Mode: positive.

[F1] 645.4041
143.1066 (rel. 1000) = C8H15O2+
89.0598 (rel. 397) = C4H9O2+
180.1015 (rel. 164)
213.1481 (rel. 105) = C12H21O3+
133.0858 (rel. 86)
73.0285 (rel. 75) = C3H5O2+
164.1273 (rel. 58)
221.1404 (rel. 56)
554.4066 (rel. 55)
103.0396 (rel. 50) = C4H7O3+
Interpretation: Tentatively CCCCCC(=O)OCCOCCOCCOCCOCCOCCOCCOCCOCCOCCOCCOCCO (C30H60O14, [M+H]+). Observed at 4.6 min.
Chance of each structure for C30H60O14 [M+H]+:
CCCCCC(=O)OCCOCCOCCOCCOCCOCCOCCOCCOCCOCCOCCOCCO (58%)
something else (42%)

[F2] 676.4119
143.1065 (rel. 1000) = C8H15O2+ from *CCOC(=O)CCCCC
89.0597 (rel. 181) = C4H9O2+
103.0388 (rel. 137) = C4H7O3+ from *CCOCC(=O)O
133.0861 (rel. 117)
87.0441 (rel. 63) = C4H7O2+
81.0337 (rel. 45) = C5H5O+
105.0697 (rel. 37)
79.0544 (rel. 34)
511.9371 (rel. 29)
71.0858 (rel. 27)
Interpretation: [M+NH4]+ of C30H58O15, probably CCCCCC(=O)OCCOCCOCCOCCOCCOCCOCCOCCOCCOCCOCCOCC(=O)O. Observed at 4.7 min.
Chance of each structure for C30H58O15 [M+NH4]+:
CCCCCC(=O)OCCOCCOCCOCCOCCOCCOCCOCCOCCOCCOCCOCC(=O)O (71%)
something else (29%)

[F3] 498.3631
59.0496 (rel. 1000) = C3H7O+
115.0751 (rel. 357) = C6H11O2+
117.0908 (rel. 285) = C6H13O2+
97.0648 (rel. 56) = C6H9O+
175.1329 (rel. 52) = C9H19O3+
57.0338 (rel. 48) = C3H5O+
95.0490 (rel. 45) = C6H7O+
73.0284 (rel. 36)
121.0652 (rel. 35)
233.1756 (rel. 34)
Interpretation: Ion C24H52NO9+, likely [M+NH4]+ of C24H48O9; structure open. Observed at 4.7 min.

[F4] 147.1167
147.1168 (rel. 1000) = C11H15+ (precursor)
119.0854 (rel. 604) = C9H11+ loss of C2H4
105.0698 (rel. 585) = C8H9+ loss of C3H6
123.9643 (rel. 496)
91.0542 (rel. 283) = C7H7+ loss of C4H8
64.9277 (rel. 111)
105.9539 (rel. 69)
145.1014 (rel. 33)
124.0151 (rel. 31)
55.0548 (rel. 31) = C4H7+ loss of C7H8
Interpretation: Ion formula probably C11H15+. Observed at 4.7 min.

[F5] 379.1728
379.1720 (rel. 1000) = C18H28NaO7+ (precursor)
319.1512 (rel. 583) = C16H24NaO5+ loss of C2H4O2
259.1295 (rel. 179) = C14H20NaO3+ loss of C4H8O4
135.1169 (rel. 61) = C10H15+
133.1012 (rel. 57)
95.0850 (rel. 52) = C7H11+
177.1269 (rel. 50) = C12H17O+
192.1019 (rel. 45)
93.0698 (rel. 44) = C7H9+
71.0129 (rel. 37) = C3H3O2+
Interpretation: Ion formula probably C18H28NaO7+. Observed at 4.7 min.

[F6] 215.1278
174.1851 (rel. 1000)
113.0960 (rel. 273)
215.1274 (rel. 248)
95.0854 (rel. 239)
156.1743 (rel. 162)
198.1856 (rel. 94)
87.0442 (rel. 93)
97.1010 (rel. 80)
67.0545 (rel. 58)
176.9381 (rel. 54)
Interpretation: Ion formula probably C11H19O4+. Another ion of the same compound would help confirm this. Some main peaks are unassigned, so the spectrum may be mixed. Observed at 4.7 min.

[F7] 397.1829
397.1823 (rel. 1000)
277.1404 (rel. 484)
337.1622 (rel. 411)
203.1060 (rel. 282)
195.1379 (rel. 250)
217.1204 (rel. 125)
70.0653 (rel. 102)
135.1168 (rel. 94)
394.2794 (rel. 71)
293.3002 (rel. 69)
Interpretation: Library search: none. No formula scored well. Mass differences fit C2H4O2 to 337.1622, C6H12O6 to 217.1204. Fragments with one fitting formula: 135.1168 C10H15+, 70.0653 C4H8N+. Commonly read as 70.0653 (proline immonium), though other structures fit. Observed at 4.7 min.

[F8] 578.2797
201.1274 (rel. 1000) = C14H17O+
95.0491 (rel. 777) = C6H7O+
143.0854 (rel. 763) = C11H11+
159.1170 (rel. 282) = C12H15+
89.0598 (rel. 279) = C4H9O2+
117.0700 (rel. 236) = C9H9+
183.1164 (rel. 226) = C14H15+
131.0855 (rel. 221) = C10H11+
79.0545 (rel. 102) = C6H7+
261.1485 (rel. 94) = C16H21O3+
Interpretation: Ion C26H44NO13+, likely [M+NH4]+ of C26H40O13; structure open. Observed at 4.8 min.

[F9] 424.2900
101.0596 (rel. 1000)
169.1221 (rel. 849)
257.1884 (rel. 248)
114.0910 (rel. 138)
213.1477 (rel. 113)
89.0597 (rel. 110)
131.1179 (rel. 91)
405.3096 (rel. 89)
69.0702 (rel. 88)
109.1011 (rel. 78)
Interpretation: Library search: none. Formula candidates: C20H42NO8+ 0.60. If C20H42NO8+: main product ions: 213.1477 C12H21O3+, 169.1221 C10H17O2+, 109.1011 C8H13+, 101.0596 C5H9O2+, 89.0597 C4H9O2+, 69.0702 C5H9+. Observed at 4.8 min.

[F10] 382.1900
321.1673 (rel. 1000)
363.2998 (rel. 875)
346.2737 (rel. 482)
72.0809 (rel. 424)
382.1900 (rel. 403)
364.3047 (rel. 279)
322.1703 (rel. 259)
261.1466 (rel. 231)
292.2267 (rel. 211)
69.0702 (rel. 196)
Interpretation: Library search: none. No formula scored well. Fragments with one fitting formula: 72.0809 C4H10N+, 69.0702 C5H9+. Observed at 4.9 min.

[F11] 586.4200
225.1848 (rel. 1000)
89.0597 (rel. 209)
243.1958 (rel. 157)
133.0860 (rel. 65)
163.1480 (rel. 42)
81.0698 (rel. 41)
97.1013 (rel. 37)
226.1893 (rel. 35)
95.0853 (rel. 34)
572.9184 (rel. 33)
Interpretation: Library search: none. Formula candidates: C34H56N3O5+ 0.27. Fragments with one fitting formula: 89.0597 C4H9O2+. Commonly read as 89.0597 (polyethylene glycol unit), though other structures fit. Observed at 4.9 min.

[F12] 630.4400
225.1847 (rel. 1000) = C14H25O2+
89.0598 (rel. 204) = C4H9O2+
133.0857 (rel. 130)
243.1962 (rel. 61) = C14H27O3+
597.3438 (rel. 37)
225.1628 (rel. 35)
105.9649 (rel. 33)
320.1852 (rel. 32)
181.1588 (rel. 32)
93.0702 (rel. 31)
Interpretation: Tentatively CCCCCCCCCC(=O)OCCOCCOCCOCCOCCOCCOCCOCCOCCOCCO or a related isomer (C30H60O12, [M+NH4]+). Likely class: Fatty Acyls. Observed at 4.9 min.

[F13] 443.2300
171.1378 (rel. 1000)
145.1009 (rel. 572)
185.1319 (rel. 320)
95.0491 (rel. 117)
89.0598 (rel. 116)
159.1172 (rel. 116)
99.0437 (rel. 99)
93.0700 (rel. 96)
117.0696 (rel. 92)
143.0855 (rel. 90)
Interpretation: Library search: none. No formula scored well. Fragments with one fitting formula: 171.1378 C10H19O2+, 159.1172 C12H15+, 145.1009 C11H13+, 143.0855 C11H11+, 117.0696 C9H9+, 99.0437 C5H7O2+, 95.0491 C6H7O+, 93.0700 C7H9+, 89.0598 C4H9O2+. Observed at 4.9 min.

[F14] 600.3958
169.1222 (rel. 1000) = C10H17O2+
89.0597 (rel. 220) = C4H9O2+
133.0857 (rel. 100)
225.1848 (rel. 62) = C14H25O2+
99.0441 (rel. 60) = C5H7O2+
81.0699 (rel. 49) = C6H9+
170.1258 (rel. 46)
87.0442 (rel. 29)
Interpretation: Ion C28H58NO12+, likely [M+NH4]+ of C28H54O12; structure open. Observed at 4.9 min.

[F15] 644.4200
169.1221 (rel. 1000) = C10H17O2+
89.0597 (rel. 341) = C4H9O2+
133.0858 (rel. 166)
225.1848 (rel. 102) = C14H25O2+
87.0437 (rel. 39)
177.1118 (rel. 39)
99.0439 (rel. 36)
464.9419 (rel. 34)
79.0543 (rel. 34)
133.1011 (rel. 32)
Interpretation: Ion C30H62NO13+, likely [M+NH4]+ of C30H58O13; structure open. Observed at 5.0 min.

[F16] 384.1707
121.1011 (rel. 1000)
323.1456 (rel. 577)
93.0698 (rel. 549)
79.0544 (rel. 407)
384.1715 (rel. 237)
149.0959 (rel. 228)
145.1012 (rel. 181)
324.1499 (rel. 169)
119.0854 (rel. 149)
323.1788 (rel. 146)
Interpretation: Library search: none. No formula scored well. Fragments with one fitting formula: 149.0959 C10H13O+, 145.1012 C11H13+, 121.1011 C9H13+, 119.0854 C9H11+, 93.0698 C7H9+, 79.0544 C6H7+. Observed at 5.0 min.

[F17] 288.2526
288.2529 (rel. 1000) = C16H34NO3+ (precursor)
88.0756 (rel. 460) = C4H10NO+
242.2476 (rel. 392) = C15H32NO+ loss of CH2O2
74.0602 (rel. 176) = C3H8NO+
270.2412 (rel. 65)
120.0652 (rel. 58) = C4H10NO3+ loss of C12H24
57.0703 (rel. 58) = C4H9+
90.9766 (rel. 53)
102.0549 (rel. 32) = C4H8NO2+ loss of C12H26O
71.0857 (rel. 29) = C5H11+
Interpretation: Ion C16H34NO3+, likely [M+H]+ of C16H33NO3; structure open. Observed at 5.0 min.
Chance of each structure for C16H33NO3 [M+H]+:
2-[dodecyl(2-hydroxyethyl)amino]acetic acid, CCCCCCCCCCCCN(CCO)CC(=O)O (25%)
something else (75%)

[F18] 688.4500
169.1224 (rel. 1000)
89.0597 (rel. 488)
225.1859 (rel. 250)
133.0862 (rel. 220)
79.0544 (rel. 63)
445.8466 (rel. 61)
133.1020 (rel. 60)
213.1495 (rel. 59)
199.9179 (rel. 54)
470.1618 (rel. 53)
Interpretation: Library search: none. No formula scored well. Fragments with one fitting formula: 169.1224 C10H17O2+, 89.0597 C4H9O2+, 79.0544 C6H7+. Commonly read as 89.0597 (polyethylene glycol unit), though other structures fit. Observed at 5.0 min.

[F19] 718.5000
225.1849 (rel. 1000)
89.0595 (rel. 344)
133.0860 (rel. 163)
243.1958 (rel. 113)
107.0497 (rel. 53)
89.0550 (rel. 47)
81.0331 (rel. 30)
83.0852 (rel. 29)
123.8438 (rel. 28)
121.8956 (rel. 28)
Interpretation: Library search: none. Formula candidates: C38H73NO9P+ 0.69; C40H68N3O8+ 0.10. Top candidate: [M+H]+ of C38H72NO9P. If C38H73NO9P+: peaks explained: 243.1958 C14H27O3+, 225.1849 C14H25O2+, 107.0497 C7H7O+. Observed at 5.0 min.

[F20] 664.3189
95.0490 (rel. 1000) = C6H7O+
227.1431 (rel. 808) = C16H19O+
169.1011 (rel. 627) = C13H13+
287.1632 (rel. 360) = C18H23O3+
185.1321 (rel. 322) = C14H17+
89.0596 (rel. 285) = C4H9O2+
209.1324 (rel. 162) = C16H17+
117.0694 (rel. 149) = C9H9+
129.0695 (rel. 129) = C10H9+
131.0858 (rel. 108) = C10H11+
Interpretation: Ion C30H50NO15+, likely [M+NH4]+ of C30H46O15; structure open. Observed at 5.0 min.

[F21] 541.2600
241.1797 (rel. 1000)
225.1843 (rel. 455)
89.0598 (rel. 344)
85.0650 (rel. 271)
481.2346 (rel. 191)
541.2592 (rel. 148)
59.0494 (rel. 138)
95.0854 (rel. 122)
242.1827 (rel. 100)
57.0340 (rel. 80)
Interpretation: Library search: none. No formula scored well. Fragments with one fitting formula: 95.0854 C7H11+, 89.0598 C4H9O2+, 85.0650 C5H9O+, 59.0494 C3H7O+, 57.0340 C3H5O+. Commonly read as 89.0598 (polyethylene glycol unit), though other structures fit. Observed at 5.0 min.

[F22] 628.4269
241.1796 (rel. 1000) = C14H25O3+
89.0597 (rel. 188) = C4H9O2+
133.0858 (rel. 131)
87.0444 (rel. 44) = C4H7O2+
95.0856 (rel. 42) = C7H11+
161.1315 (rel. 39)
281.3251 (rel. 36)
81.0700 (rel. 34)
242.1829 (rel. 33)
131.0700 (rel. 29)
Interpretation: Ion C30H62NO12+, likely [M+NH4]+ of C30H58O12; structure open. Observed at 5.1 min.

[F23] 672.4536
241.1798 (rel. 1000) = C14H25O3+
89.0597 (rel. 315) = C4H9O2+
133.0857 (rel. 224)
95.0853 (rel. 48) = C7H11+
335.6593 (rel. 48)
67.0543 (rel. 47) = C5H7+
87.0445 (rel. 45) = C4H7O2+
242.1832 (rel. 44)
533.4787 (rel. 44)
457.7263 (rel. 42)
Interpretation: Ion C32H66NO13+, likely [M+NH4]+ of C32H62O13; structure open. Observed at 5.1 min.

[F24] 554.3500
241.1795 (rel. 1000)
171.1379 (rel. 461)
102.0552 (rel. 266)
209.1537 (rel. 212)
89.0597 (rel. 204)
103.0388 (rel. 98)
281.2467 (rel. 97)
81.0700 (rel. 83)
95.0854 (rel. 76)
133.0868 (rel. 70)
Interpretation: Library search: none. No formula scored well. Fragments with one fitting formula: 171.1379 C10H19O2+, 103.0388 C4H7O3+, 102.0552 C4H8NO2+, 95.0854 C7H11+, 89.0597 C4H9O2+, 81.0700 C6H9+. Commonly read as 89.0597 (polyethylene glycol unit), though other structures fit. Observed at 5.2 min.

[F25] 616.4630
59.0496 (rel. 1000) = C3H7O+
117.0910 (rel. 308) = C6H13O2+
175.1329 (rel. 109) = C9H19O3+
57.0340 (rel. 73) = C3H5O+
115.0754 (rel. 47) = C6H11O2+
99.0805 (rel. 23)
233.1754 (rel. 22)
Interpretation: [M+NH4]+ of C30H62O11, probably PPG (10), CC(O)COC(C)COC(C)COC(C)COC(C)COC(C)COC(C)COC(C)COC(C)COC(C)CO. Observed at 5.2 min.
Chance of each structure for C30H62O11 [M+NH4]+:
PPG (10), CC(O)COC(C)COC(C)COC(C)COC(C)COC(C)COC(C)COC(C)COC(C)COC(C)CO (81%)
CC(O)COC(C)COC(C)COC(C)COC(C)COCC(C)OCC(C)OCC(C)OCC(C)OCC(C)O (6%)
something else (13%)

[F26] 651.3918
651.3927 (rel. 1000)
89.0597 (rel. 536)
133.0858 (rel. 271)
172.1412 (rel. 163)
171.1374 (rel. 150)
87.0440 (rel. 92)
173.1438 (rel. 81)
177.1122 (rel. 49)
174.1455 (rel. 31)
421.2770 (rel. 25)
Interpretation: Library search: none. No formula scored well. Fragments with one fitting formula: 89.0597 C4H9O2+, 87.0440 C4H7O2+. Commonly read as 89.0597 (polyethylene glycol unit), though other structures fit. Observed at 5.3 min.

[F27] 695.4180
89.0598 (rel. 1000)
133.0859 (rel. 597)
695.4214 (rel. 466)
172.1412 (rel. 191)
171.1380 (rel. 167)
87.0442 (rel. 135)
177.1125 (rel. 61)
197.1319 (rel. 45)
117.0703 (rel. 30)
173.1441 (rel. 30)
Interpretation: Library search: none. Formula candidates: C34H63O14+ 0.10. Fragments with one fitting formula: 171.1380 C10H19O2+, 89.0598 C4H9O2+, 87.0442 C4H7O2+. Commonly read as 89.0598 (polyethylene glycol unit), though other structures fit. Observed at 5.3 min.

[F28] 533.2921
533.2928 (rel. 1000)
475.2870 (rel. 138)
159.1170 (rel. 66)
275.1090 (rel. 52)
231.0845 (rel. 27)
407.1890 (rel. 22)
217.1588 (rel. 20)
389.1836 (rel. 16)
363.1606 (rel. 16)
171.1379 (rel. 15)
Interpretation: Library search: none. No formula scored well. Fragments with one fitting formula: 171.1379 C10H19O2+, 159.1170 C12H15+. Observed at 5.3 min.

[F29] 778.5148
171.1379 (rel. 1000) = C10H19O2+ from *CCOC(=O)CCCCCCC
89.0597 (rel. 209) = C4H9O2+ from *CCOCCO
133.0859 (rel. 108)
172.1413 (rel. 53)
57.0703 (rel. 46) = C4H9+ from *CCCC
87.0441 (rel. 31)
177.1121 (rel. 25)
Interpretation: [M+NH4]+ of C36H72O16, probably CCCCCCCC(=O)OCCOCCOCCOCCOCCOCCOCCOCCOCCOCCOCCOCCOCCOCCO. Observed at 5.3 min.
Chance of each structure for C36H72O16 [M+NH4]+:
CCCCCCCC(=O)OCCOCCOCCOCCOCCOCCOCCOCCOCCOCCOCCOCCOCCOCCO (72%)
CCCCC(CC)C(=O)OCCOCCOCCOCCOCCOCCOCCOCCOCCOCCOCCOCCOCCOCCO (4%)
something else (24%)

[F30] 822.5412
171.1379 (rel. 1000) = C10H19O2+ from *CCOC(=O)CCCCCCC
89.0597 (rel. 219) = C4H9O2+ from *CCOCCO
133.0859 (rel. 112)
172.1412 (rel. 50)
57.0703 (rel. 37)
87.0441 (rel. 32)
177.1122 (rel. 26)
215.1644 (rel. 23)
Interpretation: [M+NH4]+ of C38H76O17, probably CCCCCCCC(=O)OCCOCCOCCOCCOCCOCCOCCOCCOCCOCCOCCOCCOCCOCCOCCO. Likely class: Fatty Acyls. Observed at 5.3 min.
Chance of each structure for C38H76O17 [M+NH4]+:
CCCCCCCC(=O)OCCOCCOCCOCCOCCOCCOCCOCCOCCOCCOCCOCCOCCOCCOCCO (73%)
CCCCC(CC)C(=O)OCCOCCOCCOCCOCCOCCOCCOCCOCCOCCOCCOCCOCCOCCOCCO (4%)
something else (23%)

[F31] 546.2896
171.1378 (rel. 1000) = C10H19O2+
89.0597 (rel. 792) = C4H9O2+
229.1587 (rel. 760) = C16H21O+
145.1012 (rel. 395) = C11H13+
133.0856 (rel. 337)
87.0442 (rel. 334) = C4H7O2+
171.1170 (rel. 255) = C13H15+
289.1780 (rel. 249)
95.0489 (rel. 212) = C6H7O+
199.1690 (rel. 193) = C12H23O2+
Interpretation: Ion formula probably C26H44NO11+. Observed at 5.4 min.

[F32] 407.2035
407.2034 (rel. 1000) = C20H32NaO7+ (precursor)
347.1823 (rel. 833) = C18H28NaO5+ loss of C2H4O2
287.1611 (rel. 417) = C16H24NaO3+ loss of C4H8O4
147.1171 (rel. 151) = C11H15+
93.0697 (rel. 78) = C7H9+
121.1014 (rel. 77) = C9H13+
149.1325 (rel. 77) = C11H17+
81.0700 (rel. 68) = C6H9+
348.1876 (rel. 68)
131.0852 (rel. 56) = C10H11+
Interpretation: Ion C20H32NaO7+, likely [M+Na]+ of C20H32O7; structure open. Observed at 5.4 min.

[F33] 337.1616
337.1623 (rel. 1000) = C16H26NaO6+ (precursor)
277.1406 (rel. 722) = C14H22NaO4+ loss of C2H4O2
135.1165 (rel. 195) = C10H15+
153.1273 (rel. 77) = C10H17O+ loss of C6H9NaO5
107.0854 (rel. 72) = C8H11+
93.0701 (rel. 70) = C7H9+
217.1191 (rel. 57) = C12H18NaO2+ loss of C4H8O4
316.1302 (rel. 41)
253.1448 (rel. 36)
54.9805 (rel. 34)
Interpretation: Ion C16H26NaO6+, likely [M+Na]+ of C16H26O6; structure open. Observed at 5.5 min.
Chance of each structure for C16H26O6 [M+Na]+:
CC(=O)OCC(C)C1CC(OC(C)=O)C(C)C1COC(C)=O (24%)
CC(=O)OCC1(C)CCCC(OC(C)=O)C1(C)COC(C)=O (11%)
CC(=O)OC1CC(C)(C(C)C)CC(OC(C)=O)C1OC(C)=O (8%)
CC(=O)OCC(OC(C)=O)C(C)(C)C(C=C(C)C)OC(C)=O (8%)
something else (49%)

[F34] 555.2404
173.1324 (rel. 1000) = C13H17+
131.0855 (rel. 496) = C10H11+
117.0698 (rel. 365) = C9H9+
145.1011 (rel. 358) = C11H13+
555.2391 (rel. 309) = C25H40NaO12+ (precursor)
495.2177 (rel. 252)
91.0542 (rel. 137) = C7H7+
67.0546 (rel. 132) = C5H7+
93.0698 (rel. 130) = C7H9+
79.0543 (rel. 129) = C6H7+
Interpretation: Ion C25H40NaO12+, likely [M+Na]+ of C25H40O12; structure open. Another ion of the same compound would help confirm this. Observed at 5.5 min.

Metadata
Source: Homo sapiens
Acquired on: Q Exactive
Sample metadata: material: stool; extract: ethanol-water (9:1); treatment: baseline (normal sleep); method: C18 reverse phase, positive mode, Q Exactive; time: visit 2
Study: ONR Primary - Stool
